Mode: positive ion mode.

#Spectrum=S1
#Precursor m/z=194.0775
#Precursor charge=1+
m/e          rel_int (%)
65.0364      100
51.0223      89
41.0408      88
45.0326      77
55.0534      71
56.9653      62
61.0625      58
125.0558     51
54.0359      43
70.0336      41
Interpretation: Losses from the precursor: C5H7NO3 to 65.0364. Tentative composition C10H12NO3+. This scan alone may not settle the call. Much of the strong signal is not assigned to this ion. Eluted at 6.5 min. CE 20.

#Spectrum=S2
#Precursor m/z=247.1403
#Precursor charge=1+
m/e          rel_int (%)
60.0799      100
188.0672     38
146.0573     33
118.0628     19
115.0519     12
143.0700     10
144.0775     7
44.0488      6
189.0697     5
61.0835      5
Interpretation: Losses from the precursor: C3H9N to 188.0672. Low-mass fragments fit 60.0799 C3H10N+, 44.0488 C2H6N+. Eluted at 6.5 min. CE 20.

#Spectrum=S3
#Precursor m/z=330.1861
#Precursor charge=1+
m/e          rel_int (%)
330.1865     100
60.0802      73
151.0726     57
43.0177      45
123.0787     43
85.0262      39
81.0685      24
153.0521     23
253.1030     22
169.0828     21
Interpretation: Likely formula C16H27NO6 ([M+H]+, ion C16H28NO6+). Likely class: Fatty Acyls. This scan alone may not settle the call. Estimated probability 0.87. Eluted at 6.5 min. CE 20.

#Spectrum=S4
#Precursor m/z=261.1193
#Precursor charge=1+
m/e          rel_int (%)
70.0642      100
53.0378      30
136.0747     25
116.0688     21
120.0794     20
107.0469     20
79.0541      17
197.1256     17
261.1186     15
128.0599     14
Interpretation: Tentatively cyclo(tyrosyl-prolyl), O=C1NC(Cc2ccc(O)cc2)C(=O)N2CCCC12 or a related isomer (C14H16N2O3, [M+H]+). This scan alone may not settle the call. Estimated probability 0.55. Eluted at 6.5 min. CE 20.
Structure candidates for C14H16N2O3 [M+H]+, most likely first: cyclo(tyrosyl-prolyl), O=C1NC(Cc2ccc(O)cc2)C(=O)N2CCCC12 55% | something else 45%

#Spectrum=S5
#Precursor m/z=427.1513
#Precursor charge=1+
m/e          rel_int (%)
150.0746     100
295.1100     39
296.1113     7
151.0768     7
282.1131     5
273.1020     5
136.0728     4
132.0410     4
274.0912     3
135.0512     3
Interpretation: Losses from the precursor: C5H8O4 to 295.1100. Tentatively CC(O)C(NC(=O)N(C)c1ncnc2c1ncn2C1OC(CO)C(O)C1O)C(=O)O (C16H22N6O8, [M+H]+). Estimated probability 0.58. Eluted at 6.5 min. CE 20.
Structure candidates for C16H22N6O8 [M+H]+, most likely first: CC(O)C(NC(=O)N(C)c1ncnc2c1ncn2C1OC(CO)C(O)C1O)C(=O)O 58% | something else 42%

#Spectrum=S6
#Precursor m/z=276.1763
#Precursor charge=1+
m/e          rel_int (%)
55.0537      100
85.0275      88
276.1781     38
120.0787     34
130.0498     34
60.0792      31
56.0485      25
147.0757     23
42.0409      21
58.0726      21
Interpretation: Likely formula C13H25NO5 ([M+H]+, ion C13H26NO5+). This scan alone may not settle the call. Estimated probability 0.83. Eluted at 6.5 min. CE 20.

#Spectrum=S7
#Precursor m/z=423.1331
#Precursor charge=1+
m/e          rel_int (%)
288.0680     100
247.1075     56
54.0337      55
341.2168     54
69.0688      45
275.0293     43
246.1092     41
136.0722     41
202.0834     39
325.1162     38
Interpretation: Low-mass fragments fit 69.0688 C5H9+, 54.0337 C3H4N+. Tentative formulas, best first: C14H23N4O11+ (score 0.11, explains 90%). Eluted at 6.5 min. CE 20.

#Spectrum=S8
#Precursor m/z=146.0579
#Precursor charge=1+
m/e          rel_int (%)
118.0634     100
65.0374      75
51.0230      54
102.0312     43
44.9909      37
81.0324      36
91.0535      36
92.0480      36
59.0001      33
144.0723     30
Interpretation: Losses from the precursor: CO to 118.0634. The ion is C9H8NO+. This scan alone may not settle the call. Estimated probability 0.92. Eluted at 6.5 min. CE 20.

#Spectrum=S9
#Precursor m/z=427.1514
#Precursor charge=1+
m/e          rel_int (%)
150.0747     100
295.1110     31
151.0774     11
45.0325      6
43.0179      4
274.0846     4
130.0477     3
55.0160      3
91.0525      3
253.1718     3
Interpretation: Losses from the precursor: C5H8O4 to 295.1110. Tentatively CC(O)C(NC(=O)N(C)c1ncnc2c1ncn2C1OC(CO)C(O)C1O)C(=O)O (C16H22N6O8, [M+H]+). Estimated probability 0.58. Eluted at 6.5 min. CE 20.
Structure candidates for C16H22N6O8 [M+H]+, most likely first: CC(O)C(NC(=O)N(C)c1ncnc2c1ncn2C1OC(CO)C(O)C1O)C(=O)O 58% | something else 42%

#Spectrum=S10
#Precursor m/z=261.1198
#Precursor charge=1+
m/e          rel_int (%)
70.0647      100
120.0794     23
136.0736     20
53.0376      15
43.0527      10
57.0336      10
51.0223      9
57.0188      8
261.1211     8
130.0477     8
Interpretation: Tentatively cyclo(tyrosyl-prolyl), O=C1NC(Cc2ccc(O)cc2)C(=O)N2CCCC12 or a related isomer (C14H16N2O3, [M+H]+). This scan alone may not settle the call. Estimated probability 0.57. Eluted at 6.5 min. CE 20.
Structure candidates for C14H16N2O3 [M+H]+, most likely first: cyclo(tyrosyl-prolyl), O=C1NC(Cc2ccc(O)cc2)C(=O)N2CCCC12 57% | something else 43%

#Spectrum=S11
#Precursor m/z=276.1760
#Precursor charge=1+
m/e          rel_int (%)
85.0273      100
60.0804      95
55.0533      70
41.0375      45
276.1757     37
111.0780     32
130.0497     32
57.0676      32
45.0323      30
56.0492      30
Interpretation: Low-mass fragments fit 60.0804 C3H10N+, 55.0533 C4H7+, 41.0375 C3H5+. Tentative formulas, best first: C13H26NO5+ (score 0.38, explains 72%). Eluted at 6.5 min. CE 20.

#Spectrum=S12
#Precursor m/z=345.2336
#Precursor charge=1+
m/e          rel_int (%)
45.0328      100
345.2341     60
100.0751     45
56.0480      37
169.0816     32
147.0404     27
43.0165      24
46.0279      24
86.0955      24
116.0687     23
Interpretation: Low-mass fragments fit 56.0480 C3H6N+, 45.0328 C2H5O+, 43.0165 C2H3O+. Eluted at 6.5 min. CE 20.

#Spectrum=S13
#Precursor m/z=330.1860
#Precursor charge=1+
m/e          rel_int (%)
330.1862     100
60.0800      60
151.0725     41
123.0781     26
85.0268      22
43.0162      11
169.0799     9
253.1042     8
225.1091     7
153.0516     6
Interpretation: Likely formula C16H27NO6 ([M+H]+, ion C16H28NO6+). Likely class: Fatty Acyls. This scan alone may not settle the call. Estimated probability 0.90. Eluted at 6.5 min. CE 20.

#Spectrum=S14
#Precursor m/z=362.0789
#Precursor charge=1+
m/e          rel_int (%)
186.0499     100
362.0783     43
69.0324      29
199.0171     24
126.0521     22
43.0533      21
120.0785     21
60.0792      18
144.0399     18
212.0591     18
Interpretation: Losses from the precursor: C6H8O6 to 186.0499. Low-mass fragments fit 60.0792 C3H10N+, 43.0533 C3H7+. Eluted at 6.5 min. CE 20.

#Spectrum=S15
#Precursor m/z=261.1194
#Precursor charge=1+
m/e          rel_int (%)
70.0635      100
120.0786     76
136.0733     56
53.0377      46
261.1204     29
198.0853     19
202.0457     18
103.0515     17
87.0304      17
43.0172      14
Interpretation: Losses from the precursor: C3H9N to 202.0457. Tentatively cyclo(tyrosyl-prolyl), O=C1NC(Cc2ccc(O)cc2)C(=O)N2CCCC12 or a related isomer (C14H16N2O3, [M+H]+). This scan alone may not settle the call. Estimated probability 0.55. Eluted at 6.5 min. CE 20.
Structure candidates for C14H16N2O3 [M+H]+, most likely first: cyclo(tyrosyl-prolyl), O=C1NC(Cc2ccc(O)cc2)C(=O)N2CCCC12 55% | something else 45%

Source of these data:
Species: Homo sapiens
Instrument: Bruker TIMS tof MS
Study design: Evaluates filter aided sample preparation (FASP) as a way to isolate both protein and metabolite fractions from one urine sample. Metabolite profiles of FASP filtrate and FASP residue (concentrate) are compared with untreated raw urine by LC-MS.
Material: urine
Extract: untreated raw urine
This injection: chromatography: Reversed phase; Bruker Intensity Solo 1.8 C18-2 (2.1 × 100 mm 1.8 μm 90 Å); sample source: Urine; factor: Metabolite peak Area
Title: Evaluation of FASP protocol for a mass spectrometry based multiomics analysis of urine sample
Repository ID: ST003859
